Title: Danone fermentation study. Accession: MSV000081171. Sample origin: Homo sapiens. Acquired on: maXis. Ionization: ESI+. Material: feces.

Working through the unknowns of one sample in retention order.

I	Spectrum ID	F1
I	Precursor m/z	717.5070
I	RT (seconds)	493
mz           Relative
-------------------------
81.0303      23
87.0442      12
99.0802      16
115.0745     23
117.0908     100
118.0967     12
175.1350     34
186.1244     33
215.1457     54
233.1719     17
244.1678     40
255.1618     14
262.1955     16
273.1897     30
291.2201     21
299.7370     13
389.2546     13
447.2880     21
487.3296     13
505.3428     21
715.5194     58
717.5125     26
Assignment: Small ions: 117.0908 C6H13O2+, 99.0802 C6H11O+, 87.0442 C4H7O2+. No confident formula. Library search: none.

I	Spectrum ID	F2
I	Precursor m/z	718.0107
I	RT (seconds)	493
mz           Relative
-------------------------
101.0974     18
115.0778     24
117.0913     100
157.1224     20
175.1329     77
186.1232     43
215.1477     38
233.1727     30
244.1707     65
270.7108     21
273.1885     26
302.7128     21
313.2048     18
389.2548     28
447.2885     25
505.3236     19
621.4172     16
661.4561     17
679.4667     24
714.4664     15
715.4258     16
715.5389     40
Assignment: Small ions: 157.1224 C9H17O2+, 117.0913 C6H13O2+. No confident formula. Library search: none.

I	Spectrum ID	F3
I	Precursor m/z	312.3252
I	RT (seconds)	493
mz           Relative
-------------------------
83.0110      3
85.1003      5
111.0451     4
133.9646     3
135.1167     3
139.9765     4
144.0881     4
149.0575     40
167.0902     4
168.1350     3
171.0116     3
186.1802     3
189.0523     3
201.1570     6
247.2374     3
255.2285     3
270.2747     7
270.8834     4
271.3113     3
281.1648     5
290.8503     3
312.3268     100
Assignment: Tentative composition C20H42NO+. This scan alone may not settle the call.

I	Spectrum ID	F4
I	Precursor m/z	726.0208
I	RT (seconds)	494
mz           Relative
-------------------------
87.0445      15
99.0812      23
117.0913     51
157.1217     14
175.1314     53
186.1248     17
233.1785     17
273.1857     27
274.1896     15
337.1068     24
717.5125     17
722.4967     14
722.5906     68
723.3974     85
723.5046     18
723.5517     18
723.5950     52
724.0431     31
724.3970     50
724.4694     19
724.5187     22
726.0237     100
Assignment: Small ions: 117.0913 C6H13O2+, 87.0445 C4H7O2+. No confident formula. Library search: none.

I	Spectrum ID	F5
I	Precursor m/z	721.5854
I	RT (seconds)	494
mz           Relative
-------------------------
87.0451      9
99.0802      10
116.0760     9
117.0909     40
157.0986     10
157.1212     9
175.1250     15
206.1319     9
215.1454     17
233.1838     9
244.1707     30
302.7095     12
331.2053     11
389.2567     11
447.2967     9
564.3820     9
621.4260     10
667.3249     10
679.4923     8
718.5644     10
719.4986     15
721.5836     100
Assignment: Small ions: 117.0909 C6H13O2+, 99.0802 C6H11O+. No confident formula. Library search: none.

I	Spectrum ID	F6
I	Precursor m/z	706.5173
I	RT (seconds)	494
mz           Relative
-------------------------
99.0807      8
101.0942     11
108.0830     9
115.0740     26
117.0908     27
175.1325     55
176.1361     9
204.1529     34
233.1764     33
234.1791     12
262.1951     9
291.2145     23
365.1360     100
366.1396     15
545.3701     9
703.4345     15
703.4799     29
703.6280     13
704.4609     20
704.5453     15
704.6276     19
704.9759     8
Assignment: Small ions: 117.0908 C6H13O2+, 99.0807 C6H11O+. No confident formula. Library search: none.

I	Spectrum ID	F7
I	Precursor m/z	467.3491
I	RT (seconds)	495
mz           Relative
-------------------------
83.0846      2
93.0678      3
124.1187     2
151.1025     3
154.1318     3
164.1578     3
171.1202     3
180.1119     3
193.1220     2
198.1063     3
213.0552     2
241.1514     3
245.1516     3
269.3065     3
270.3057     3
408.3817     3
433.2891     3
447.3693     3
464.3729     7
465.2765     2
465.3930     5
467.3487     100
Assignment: Tentative composition C29H48NaO3+. Another ion of the same compound would help confirm this.

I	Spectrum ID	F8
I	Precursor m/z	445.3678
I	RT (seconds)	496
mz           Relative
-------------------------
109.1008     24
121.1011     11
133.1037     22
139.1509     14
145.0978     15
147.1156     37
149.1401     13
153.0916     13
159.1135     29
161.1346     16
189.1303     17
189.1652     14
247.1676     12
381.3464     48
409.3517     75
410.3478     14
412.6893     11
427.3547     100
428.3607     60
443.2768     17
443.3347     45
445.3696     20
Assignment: Ion formula C29H49O3+; adduct and structure open.

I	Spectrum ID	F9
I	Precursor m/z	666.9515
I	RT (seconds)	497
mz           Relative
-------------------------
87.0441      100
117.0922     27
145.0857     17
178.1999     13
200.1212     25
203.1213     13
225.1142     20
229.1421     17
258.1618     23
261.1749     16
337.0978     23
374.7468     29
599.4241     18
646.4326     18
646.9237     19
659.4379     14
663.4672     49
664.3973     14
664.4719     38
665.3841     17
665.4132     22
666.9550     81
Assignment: Small ions: 145.0857 C7H13O3+, 87.0441 C4H7O2+. No confident formula. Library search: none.

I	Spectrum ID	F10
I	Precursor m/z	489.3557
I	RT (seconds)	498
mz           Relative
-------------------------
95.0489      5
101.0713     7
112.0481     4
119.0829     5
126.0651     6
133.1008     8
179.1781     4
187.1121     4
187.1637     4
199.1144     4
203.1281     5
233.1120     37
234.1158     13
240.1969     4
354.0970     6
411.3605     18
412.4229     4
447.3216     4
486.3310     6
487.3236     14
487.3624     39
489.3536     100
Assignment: Small ions: 133.1008 C10H13+, 101.0713 C4H9N2O+, 95.0489 C6H7O+. No confident formula. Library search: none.

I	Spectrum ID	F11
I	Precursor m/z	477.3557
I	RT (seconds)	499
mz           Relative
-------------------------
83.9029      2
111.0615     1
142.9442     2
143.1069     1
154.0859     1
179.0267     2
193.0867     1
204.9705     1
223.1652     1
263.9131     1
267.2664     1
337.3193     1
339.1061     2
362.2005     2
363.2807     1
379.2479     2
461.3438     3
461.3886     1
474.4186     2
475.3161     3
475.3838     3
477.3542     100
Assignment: Small ions: 154.0859 C8H12NO2+, 143.1069 C8H15O2+. No confident formula. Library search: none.

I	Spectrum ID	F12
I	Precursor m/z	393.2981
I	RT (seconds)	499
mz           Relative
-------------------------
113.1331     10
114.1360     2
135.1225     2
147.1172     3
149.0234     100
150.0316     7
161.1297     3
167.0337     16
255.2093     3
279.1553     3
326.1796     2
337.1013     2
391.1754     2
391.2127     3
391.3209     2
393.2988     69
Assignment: C22H42NaO4+; most likely C22H42O4 as [M+Na]+. No structure assigned.

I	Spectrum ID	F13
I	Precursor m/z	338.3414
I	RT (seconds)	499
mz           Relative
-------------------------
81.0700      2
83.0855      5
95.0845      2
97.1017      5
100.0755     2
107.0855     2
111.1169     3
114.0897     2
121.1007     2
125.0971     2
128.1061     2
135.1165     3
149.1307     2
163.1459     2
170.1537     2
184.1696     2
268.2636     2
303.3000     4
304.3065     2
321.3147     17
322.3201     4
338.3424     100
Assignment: Tentatively the lipid FA 22:1 amide (C22H43NO, [M+H]+). (p = 0.50).
Fragment ions: 338.3424: C22H44NO+ precursor; 321.3147: C22H41O+ loss of NH3; 268.2636: C17H34NO+ loss of C5H10; 184.1696: C11H22NO+; 170.1537: C10H20NO+; 135.1165: C10H15+; 128.1061: C7H14NO+; 121.1007: C9H13+; 111.1169: C8H15+; 107.0855: C8H11+; 100.0755: C5H10NO+; 97.1017: C7H13+; 95.0845: C7H11+; 83.0855: C6H11+; 81.0700: C6H9+

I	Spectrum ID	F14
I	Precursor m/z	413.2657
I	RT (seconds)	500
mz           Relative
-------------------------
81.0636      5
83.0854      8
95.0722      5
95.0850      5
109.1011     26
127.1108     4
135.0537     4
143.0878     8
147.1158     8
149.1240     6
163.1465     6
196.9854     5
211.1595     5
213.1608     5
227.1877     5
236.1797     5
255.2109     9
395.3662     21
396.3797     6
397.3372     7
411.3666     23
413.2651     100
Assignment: C24H38NaO4+; most likely C24H38O4 as [M+Na]+. No structure assigned.

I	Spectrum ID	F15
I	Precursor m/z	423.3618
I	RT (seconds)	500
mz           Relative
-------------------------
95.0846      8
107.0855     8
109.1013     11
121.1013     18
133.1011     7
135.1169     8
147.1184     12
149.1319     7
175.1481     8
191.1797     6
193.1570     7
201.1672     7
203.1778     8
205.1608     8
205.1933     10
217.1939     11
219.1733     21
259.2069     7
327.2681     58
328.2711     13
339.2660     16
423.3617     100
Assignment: C30H47O+; most likely C30H46O as [M+H]+. No structure assigned. (p = 0.84).
Fragment ions: 423.3617: C30H47O+ precursor; 327.2681: C23H35O+ loss of C7H12; 219.1733: C15H23O+; 191.1797: C14H23+; 175.1481: C13H19+; 149.1319: C11H17+; 135.1169: C10H15+; 133.1011: C10H13+; 121.1013: C9H13+; 109.1013: C8H13+; 107.0855: C8H11+; 95.0846: C7H11+
